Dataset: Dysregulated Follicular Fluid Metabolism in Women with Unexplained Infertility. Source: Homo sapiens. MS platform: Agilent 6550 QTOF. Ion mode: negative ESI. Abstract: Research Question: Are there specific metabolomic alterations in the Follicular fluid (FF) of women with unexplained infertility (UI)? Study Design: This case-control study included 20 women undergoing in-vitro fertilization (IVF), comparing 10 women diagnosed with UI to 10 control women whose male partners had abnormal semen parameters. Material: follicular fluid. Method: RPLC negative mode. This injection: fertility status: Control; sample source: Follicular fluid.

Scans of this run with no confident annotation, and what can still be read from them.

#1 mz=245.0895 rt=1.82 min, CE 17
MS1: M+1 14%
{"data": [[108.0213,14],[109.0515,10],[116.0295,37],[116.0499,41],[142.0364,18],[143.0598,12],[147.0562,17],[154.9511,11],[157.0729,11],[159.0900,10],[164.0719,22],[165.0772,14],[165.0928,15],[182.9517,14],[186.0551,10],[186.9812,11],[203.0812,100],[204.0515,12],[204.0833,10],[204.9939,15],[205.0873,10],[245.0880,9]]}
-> No formula scored well. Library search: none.

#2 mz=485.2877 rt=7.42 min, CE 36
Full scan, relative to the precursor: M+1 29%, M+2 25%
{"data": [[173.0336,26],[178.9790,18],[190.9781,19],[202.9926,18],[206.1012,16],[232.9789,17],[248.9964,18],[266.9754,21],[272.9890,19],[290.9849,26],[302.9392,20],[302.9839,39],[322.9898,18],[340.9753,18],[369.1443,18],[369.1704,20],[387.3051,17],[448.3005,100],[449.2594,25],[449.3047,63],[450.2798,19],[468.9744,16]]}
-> Best ion formula, uncertain: C29H41O6-. Another ion of the same compound would help confirm this. Much of the strong signal is not assigned to this ion.

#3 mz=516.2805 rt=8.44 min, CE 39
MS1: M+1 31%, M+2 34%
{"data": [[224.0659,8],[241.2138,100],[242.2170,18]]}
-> Formula candidates: C25H43ClN3O6-, score 0.10. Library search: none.

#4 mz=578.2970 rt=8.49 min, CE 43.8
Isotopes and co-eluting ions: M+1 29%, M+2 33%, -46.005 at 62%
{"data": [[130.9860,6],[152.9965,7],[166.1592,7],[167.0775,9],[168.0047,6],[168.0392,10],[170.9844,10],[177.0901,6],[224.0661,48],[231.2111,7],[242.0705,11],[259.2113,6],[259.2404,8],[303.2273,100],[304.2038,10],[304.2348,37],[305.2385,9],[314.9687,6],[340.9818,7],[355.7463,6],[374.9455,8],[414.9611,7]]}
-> No formula scored well. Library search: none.

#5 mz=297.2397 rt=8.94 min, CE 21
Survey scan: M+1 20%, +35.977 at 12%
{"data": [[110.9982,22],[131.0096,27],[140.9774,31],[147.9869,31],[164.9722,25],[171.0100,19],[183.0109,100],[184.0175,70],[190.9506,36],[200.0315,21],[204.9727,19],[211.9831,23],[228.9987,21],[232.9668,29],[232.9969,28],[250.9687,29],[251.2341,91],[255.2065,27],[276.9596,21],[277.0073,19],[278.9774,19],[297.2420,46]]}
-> Best ion formula, uncertain: C18H33O3-. A better scan would help confirm this. Much of the strong signal is not assigned to this ion.

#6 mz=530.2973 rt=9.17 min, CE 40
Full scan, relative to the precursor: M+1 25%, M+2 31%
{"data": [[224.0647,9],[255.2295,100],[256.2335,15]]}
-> Best ion formula, uncertain: C24H50ClNO7P-. Another ion of the same compound would help confirm this.
Peaks: m/z 255.2295 C16H31O2-

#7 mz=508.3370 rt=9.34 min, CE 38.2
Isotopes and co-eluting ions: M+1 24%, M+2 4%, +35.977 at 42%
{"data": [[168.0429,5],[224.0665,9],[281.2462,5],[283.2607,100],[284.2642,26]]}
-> Tentatively CCCCCCCCCCCCCCCCCC(=O)OCC(O)COP(=O)(O)OCCN(C)C or a related isomer (C25H52NO7P, [M-H]-). Class: Glycerophospholipids.
Candidates for C25H52NO7P [M-H]-, with the chance of each: CCCCCCCCCCCCCCCCCC(=O)OCC(O)COP(=O)(O)OCCN(C)C: 0.29 | something else: 0.71
Peaks: m/z 283.2607 C18H35O2- | m/z 281.2462 C18H33O2- | m/z 224.0665 C7H15NO5P-

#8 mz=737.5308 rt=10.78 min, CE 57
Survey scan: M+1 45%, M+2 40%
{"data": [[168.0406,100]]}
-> Formula candidates: C39H79ClN2O6P-, score 0.25. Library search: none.

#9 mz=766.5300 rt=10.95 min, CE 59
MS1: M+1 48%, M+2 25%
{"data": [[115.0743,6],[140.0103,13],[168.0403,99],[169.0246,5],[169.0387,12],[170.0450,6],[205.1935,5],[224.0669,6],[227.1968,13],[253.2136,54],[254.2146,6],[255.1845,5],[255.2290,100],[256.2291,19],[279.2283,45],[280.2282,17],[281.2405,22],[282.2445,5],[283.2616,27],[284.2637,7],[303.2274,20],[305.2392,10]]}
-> The ion is C43H77NO8P-.

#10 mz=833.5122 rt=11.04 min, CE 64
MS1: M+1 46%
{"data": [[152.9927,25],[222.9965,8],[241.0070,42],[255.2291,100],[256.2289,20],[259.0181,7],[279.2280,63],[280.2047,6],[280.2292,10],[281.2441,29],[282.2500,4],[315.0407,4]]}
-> Best ion formula, uncertain: C43H78O13P-. This spectrum alone may not be enough to confirm it. Much of the strong signal is not assigned to this ion.

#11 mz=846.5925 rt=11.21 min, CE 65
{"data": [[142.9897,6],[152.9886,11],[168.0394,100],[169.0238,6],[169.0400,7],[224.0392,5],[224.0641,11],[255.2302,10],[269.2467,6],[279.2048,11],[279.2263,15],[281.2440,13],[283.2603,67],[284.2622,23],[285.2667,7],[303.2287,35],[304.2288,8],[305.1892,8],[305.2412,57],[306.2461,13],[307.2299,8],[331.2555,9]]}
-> Best ion formula, uncertain: C49H85NO8P-. A better scan would help confirm this.

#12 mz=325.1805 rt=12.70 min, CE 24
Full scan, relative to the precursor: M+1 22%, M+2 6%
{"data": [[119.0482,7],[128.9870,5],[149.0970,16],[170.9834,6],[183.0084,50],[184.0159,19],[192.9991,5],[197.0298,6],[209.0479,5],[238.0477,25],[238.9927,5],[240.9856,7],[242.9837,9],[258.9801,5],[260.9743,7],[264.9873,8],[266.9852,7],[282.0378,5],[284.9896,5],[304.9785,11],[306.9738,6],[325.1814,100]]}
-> The ion is C18H29O3S-. A better scan would help confirm this.

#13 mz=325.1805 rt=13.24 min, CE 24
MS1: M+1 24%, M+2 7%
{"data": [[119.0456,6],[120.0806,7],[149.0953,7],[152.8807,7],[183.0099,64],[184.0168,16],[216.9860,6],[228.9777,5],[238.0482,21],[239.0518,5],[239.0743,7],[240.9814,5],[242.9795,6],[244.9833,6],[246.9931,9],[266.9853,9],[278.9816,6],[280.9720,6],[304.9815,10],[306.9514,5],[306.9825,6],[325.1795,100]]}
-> The ion is C18H29O3S-. A better scan would help confirm this.

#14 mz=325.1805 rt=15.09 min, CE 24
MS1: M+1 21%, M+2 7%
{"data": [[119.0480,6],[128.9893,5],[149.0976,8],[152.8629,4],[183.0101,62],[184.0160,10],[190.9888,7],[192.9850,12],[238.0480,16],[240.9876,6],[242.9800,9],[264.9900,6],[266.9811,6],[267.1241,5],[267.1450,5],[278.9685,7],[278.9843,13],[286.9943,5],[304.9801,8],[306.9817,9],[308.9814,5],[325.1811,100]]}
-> The ion is C18H29O3S-. A better scan would help confirm this.

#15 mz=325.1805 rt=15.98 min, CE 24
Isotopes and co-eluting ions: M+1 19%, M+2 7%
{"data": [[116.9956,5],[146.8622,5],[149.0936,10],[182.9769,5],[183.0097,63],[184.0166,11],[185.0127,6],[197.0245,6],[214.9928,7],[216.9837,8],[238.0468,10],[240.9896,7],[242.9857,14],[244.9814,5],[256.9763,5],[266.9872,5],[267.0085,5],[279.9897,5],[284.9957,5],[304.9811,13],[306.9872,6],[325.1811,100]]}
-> The ion is C18H29O3S-. A better scan would help confirm this.
